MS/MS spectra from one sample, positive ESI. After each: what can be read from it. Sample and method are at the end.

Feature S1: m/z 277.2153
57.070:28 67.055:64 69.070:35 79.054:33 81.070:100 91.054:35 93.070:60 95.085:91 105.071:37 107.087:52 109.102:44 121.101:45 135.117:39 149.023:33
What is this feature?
Low-mass fragments fit 121.101 C9H13+, 95.085 C7H11+, 93.070 C7H9+, 81.070 C6H9+, 67.055 C5H7+. Tentative formulas, best first: C18H29O2+ (64% of fragment height). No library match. It comes off at 5.4 min.

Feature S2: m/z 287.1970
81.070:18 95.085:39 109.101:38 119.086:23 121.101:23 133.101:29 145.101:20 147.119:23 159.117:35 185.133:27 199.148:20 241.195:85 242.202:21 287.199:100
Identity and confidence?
Low-mass fragments fit 133.101 C10H13+, 121.101 C9H13+, 119.086 C9H11+, 109.101 C8H13+, 95.085 C7H11+. No confident formula. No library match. It comes off at 5.1 min.

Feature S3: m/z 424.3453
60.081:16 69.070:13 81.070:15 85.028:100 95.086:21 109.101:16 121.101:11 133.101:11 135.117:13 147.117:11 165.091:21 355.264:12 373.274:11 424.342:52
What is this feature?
Low-mass fragments fit 109.101 C8H13+, 95.086 C7H11+, 85.028 C4H5O2+, 81.070 C6H9+, 60.081 C3H10N+. No confident formula. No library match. It comes off at 5.2 min.

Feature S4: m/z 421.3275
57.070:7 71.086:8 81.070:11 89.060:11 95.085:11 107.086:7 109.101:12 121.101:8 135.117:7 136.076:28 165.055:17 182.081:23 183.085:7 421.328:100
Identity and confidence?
Likely formula C24H46O4 ([M+Na]+, ion C24H46NaO4+). This ion alone may not settle the call. It comes off at 5.5 min.

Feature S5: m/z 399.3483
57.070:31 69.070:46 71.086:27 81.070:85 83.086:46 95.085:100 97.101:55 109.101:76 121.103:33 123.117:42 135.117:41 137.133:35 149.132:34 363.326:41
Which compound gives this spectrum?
Neutral losses: 2 H2O to 363.326. Likely formula C24H46O4 ([M+H]+, ion C24H47O4+). It comes off at 5.5 min.
Chance of each structure for C24H46O4 [M+H]+: Dilauroyl peroxide, CCCCCCCCCCCC(=O)OOC(=O)CCCCCCCCCCC, p=7%; CCCCCCCCCCCCCCCCC(C)(O)CC1(C)OC(=O)CC1O, p=4%; none of these, p=89%

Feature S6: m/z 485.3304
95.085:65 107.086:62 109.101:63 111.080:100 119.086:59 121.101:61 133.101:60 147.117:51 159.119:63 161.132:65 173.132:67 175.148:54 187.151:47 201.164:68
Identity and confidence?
Low-mass fragments fit 173.132 C13H17+, 161.132 C12H17+, 109.101 C8H13+, 107.086 C8H11+, 95.085 C7H11+. No confident formula. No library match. It comes off at 4.2 min.

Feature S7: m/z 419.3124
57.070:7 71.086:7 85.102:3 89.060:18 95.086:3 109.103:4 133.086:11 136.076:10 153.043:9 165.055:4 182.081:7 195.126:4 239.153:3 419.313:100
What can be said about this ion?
Likely formula C24H44O4 ([M+Na]+, ion C24H44NaO4+). This ion alone may not settle the call. It comes off at 5.6 min.

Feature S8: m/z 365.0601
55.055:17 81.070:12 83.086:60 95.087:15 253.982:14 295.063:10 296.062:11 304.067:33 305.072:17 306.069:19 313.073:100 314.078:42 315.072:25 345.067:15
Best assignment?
Low-mass fragments fit 95.087 C7H11+, 83.086 C6H11+, 81.070 C6H9+, 55.055 C4H7+. No confident formula. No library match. It comes off at 7.8 min.

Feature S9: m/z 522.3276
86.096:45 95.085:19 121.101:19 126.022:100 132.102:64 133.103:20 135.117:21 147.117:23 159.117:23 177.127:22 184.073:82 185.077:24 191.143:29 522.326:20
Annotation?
Low-mass fragments fit 159.117 C12H15+, 147.117 C11H15+, 135.117 C10H15+, 121.101 C9H13+, 86.096 C5H12N+. No confident formula. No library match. It comes off at 5.1 min.

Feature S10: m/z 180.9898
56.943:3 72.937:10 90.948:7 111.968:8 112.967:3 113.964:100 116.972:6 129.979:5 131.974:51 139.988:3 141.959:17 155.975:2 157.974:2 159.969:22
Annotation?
Reads as inorganic or metal-containing ion. It comes off at 5.6 min.

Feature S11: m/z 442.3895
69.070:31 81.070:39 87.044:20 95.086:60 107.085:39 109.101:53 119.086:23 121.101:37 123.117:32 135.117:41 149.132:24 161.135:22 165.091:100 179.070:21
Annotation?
Best ion formula, uncertain: C26H52NO4+. It comes off at 5.6 min.

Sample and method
Species: Mus musculus
Mass spectrometer: Q-Exactive
Preparation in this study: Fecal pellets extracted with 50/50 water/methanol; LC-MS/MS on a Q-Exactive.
Dose: 8 weeks
Cage: 1
Extract: 50/50 water/methanol
Material: feces
Time: collection 7
Latitude and longitude as deposited: 32.84 N, 117.26 W
Genotype: LDLR knockout
Setting: In chamber
Treatment: intermittent hypoxia (IHH)
Medium: high-fat diet
Project: Mouse Fecal Metabolites
Keywords: Mouse, Fecal, Feces
